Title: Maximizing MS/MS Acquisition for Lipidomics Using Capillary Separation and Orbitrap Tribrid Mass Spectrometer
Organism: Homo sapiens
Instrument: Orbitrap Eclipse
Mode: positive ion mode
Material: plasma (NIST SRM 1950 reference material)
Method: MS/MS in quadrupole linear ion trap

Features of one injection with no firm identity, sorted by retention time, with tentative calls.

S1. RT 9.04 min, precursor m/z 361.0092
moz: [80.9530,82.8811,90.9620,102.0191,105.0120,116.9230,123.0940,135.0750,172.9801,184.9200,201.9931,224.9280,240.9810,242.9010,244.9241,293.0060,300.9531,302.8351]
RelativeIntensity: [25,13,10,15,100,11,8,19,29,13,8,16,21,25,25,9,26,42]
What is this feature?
Reads as inorganic or metal-containing ion. This scan alone may not settle the call.

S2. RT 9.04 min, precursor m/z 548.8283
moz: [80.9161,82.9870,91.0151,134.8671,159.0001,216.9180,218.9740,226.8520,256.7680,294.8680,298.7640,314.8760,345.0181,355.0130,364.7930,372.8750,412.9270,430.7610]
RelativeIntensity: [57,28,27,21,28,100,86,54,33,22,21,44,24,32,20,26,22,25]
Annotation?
Reads as inorganic or metal-containing ion.

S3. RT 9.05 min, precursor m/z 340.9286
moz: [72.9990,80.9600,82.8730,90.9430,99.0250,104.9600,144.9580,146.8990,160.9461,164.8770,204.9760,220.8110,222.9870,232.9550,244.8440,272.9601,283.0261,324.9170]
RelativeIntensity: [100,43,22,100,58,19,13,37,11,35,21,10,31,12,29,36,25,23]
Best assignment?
Reads as inorganic or metal-containing ion.
